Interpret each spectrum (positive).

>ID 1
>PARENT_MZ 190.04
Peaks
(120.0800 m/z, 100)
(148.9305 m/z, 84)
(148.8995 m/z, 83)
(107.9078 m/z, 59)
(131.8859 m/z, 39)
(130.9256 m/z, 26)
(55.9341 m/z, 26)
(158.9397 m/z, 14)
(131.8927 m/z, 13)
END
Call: Likely inorganic or metal-containing ion. A better scan would help confirm this. tR 8.1 min.

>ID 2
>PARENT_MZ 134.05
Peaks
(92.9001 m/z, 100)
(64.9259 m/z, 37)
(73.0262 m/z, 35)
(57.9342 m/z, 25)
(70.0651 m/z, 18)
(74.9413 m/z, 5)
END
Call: Likely inorganic or metal-containing ion. A better scan would help confirm this. tR 8.1 min.

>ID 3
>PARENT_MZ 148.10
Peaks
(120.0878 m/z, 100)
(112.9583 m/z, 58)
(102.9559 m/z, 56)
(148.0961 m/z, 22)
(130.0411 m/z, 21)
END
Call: Likely inorganic or metal-containing ion. A better scan would help confirm this. tR 8.1 min.

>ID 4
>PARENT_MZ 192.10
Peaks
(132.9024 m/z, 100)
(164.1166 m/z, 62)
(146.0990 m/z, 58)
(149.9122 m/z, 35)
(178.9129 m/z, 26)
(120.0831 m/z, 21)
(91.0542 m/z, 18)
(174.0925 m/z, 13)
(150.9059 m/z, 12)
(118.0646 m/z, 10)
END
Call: Likely inorganic or metal-containing ion. A better scan would help confirm this. tR 8.1 min.

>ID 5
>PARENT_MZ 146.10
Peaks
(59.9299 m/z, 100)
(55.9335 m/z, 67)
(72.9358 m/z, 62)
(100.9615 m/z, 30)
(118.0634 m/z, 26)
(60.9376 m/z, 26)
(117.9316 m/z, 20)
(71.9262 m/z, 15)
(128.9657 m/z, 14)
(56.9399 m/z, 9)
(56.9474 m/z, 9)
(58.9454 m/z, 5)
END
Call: Likely inorganic or metal-containing ion. tR 8.1 min.

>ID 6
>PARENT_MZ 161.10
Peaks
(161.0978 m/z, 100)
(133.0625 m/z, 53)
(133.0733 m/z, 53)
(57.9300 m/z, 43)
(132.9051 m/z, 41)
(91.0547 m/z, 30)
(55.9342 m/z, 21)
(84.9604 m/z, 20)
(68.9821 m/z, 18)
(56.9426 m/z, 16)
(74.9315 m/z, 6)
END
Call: Likely inorganic or metal-containing ion. A better scan would help confirm this. tR 8.1 min.

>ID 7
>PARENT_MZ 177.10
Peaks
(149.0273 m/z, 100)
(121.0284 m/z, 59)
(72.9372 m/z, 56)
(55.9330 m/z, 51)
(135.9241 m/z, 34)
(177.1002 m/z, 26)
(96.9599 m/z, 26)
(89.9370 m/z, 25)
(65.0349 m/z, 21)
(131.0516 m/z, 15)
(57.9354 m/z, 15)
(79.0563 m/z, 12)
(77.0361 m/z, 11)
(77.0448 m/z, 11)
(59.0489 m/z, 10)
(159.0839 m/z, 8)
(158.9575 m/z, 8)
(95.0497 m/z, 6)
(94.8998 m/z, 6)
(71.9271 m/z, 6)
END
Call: Likely inorganic or metal-containing ion. A better scan would help confirm this. tR 8.1 min.

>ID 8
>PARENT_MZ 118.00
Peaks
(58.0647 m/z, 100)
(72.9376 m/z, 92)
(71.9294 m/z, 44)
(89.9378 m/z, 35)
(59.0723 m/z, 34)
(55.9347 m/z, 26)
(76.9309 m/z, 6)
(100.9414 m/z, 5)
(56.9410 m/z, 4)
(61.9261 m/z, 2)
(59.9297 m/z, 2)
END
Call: Likely inorganic or metal-containing ion. tR 8.1 min.

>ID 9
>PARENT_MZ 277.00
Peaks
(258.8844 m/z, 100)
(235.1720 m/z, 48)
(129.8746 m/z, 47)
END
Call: Likely inorganic or metal-containing ion. A better scan would help confirm this. tR 8.1 min.

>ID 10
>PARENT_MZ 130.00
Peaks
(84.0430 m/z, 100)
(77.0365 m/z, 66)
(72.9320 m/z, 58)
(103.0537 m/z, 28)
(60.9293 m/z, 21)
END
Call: Likely inorganic or metal-containing ion. A better scan would help confirm this. tR 8.1 min.

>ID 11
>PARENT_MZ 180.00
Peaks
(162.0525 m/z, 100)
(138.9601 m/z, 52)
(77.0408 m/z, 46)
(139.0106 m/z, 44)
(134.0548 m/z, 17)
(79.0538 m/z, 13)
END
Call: Likely inorganic or metal-containing ion. A better scan would help confirm this. tR 8.1 min.

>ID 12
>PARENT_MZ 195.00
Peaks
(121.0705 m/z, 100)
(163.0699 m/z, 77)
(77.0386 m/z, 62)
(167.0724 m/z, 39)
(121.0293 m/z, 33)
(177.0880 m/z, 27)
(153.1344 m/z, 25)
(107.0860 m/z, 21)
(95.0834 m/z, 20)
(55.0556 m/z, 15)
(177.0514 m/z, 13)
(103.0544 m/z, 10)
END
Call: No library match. Formula: undetermined. tR 8.1 min.

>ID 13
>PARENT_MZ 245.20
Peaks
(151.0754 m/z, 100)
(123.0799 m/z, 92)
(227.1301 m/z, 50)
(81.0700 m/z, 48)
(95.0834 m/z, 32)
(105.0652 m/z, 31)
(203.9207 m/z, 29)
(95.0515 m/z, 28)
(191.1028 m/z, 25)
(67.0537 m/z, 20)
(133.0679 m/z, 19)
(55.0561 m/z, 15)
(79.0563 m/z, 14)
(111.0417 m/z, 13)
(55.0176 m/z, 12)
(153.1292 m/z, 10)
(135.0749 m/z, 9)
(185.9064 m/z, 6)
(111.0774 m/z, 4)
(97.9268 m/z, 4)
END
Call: Likely inorganic or metal-containing ion. A better scan would help confirm this. tR 8.2 min.

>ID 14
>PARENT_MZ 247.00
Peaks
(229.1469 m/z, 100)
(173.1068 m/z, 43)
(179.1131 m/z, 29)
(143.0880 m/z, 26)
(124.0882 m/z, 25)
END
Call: Likely inorganic or metal-containing ion. A better scan would help confirm this. tR 8.2 min.

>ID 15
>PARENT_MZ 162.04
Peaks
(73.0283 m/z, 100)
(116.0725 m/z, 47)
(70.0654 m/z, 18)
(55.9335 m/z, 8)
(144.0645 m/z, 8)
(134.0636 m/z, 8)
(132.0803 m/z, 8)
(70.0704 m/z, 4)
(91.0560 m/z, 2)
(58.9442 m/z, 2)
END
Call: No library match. Formula: undetermined. Fragments with one fitting formula: 73.0283 C3H5O2+. tR 8.2 min.

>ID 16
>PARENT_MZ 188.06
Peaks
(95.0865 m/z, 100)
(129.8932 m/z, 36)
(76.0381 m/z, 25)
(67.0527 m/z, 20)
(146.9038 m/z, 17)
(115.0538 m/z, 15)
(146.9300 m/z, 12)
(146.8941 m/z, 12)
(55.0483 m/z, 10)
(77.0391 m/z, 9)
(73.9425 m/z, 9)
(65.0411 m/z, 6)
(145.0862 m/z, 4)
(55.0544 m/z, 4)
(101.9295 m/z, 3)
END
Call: Likely inorganic or metal-containing ion. A better scan would help confirm this. tR 8.2 min.

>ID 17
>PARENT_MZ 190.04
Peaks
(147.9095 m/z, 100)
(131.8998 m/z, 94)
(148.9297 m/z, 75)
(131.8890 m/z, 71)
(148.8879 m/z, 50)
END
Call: Likely inorganic or metal-containing ion. A better scan would help confirm this. tR 8.2 min.

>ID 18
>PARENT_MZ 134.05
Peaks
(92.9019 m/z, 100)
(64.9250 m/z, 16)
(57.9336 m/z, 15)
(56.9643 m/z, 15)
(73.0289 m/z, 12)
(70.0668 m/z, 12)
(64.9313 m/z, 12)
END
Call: Likely inorganic or metal-containing ion. tR 8.2 min.

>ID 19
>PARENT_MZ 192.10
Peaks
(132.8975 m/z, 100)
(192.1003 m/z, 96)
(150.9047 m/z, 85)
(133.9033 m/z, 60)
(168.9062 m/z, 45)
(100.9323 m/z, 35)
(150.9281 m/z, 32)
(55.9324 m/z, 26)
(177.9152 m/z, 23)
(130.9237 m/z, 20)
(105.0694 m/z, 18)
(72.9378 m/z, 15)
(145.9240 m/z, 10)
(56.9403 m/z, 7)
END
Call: Likely inorganic or metal-containing ion. A better scan would help confirm this. tR 8.2 min.

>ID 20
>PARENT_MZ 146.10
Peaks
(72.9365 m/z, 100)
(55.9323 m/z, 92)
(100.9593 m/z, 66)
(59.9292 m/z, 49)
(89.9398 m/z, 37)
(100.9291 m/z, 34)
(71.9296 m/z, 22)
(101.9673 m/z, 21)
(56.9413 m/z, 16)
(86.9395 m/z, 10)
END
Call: Likely inorganic or metal-containing ion. tR 8.2 min.

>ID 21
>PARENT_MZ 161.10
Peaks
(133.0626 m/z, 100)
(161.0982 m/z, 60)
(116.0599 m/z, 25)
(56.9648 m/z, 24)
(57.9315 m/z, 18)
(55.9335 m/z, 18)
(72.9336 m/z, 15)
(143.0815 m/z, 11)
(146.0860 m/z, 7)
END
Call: Likely inorganic or metal-containing ion. A better scan would help confirm this. tR 8.2 min.

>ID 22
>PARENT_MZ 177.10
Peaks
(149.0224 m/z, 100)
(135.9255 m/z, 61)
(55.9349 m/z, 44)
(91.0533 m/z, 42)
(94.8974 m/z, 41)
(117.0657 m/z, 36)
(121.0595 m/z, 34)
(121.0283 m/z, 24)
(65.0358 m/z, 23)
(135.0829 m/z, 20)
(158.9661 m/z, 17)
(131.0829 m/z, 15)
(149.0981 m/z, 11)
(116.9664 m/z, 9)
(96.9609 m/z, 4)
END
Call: Likely inorganic or metal-containing ion. A better scan would help confirm this. tR 8.2 min.

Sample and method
Source: Mus musculus
Mass spectrometer: ABI Sciex 5600 TripleTOF
Study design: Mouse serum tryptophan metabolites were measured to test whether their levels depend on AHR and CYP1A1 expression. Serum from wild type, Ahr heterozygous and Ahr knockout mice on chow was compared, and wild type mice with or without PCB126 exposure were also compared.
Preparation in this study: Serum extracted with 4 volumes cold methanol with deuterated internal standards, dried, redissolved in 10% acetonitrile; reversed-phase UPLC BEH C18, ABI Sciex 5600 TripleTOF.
Treatment: none (chow diet)
Genotype: wild type
Material: serum
Title: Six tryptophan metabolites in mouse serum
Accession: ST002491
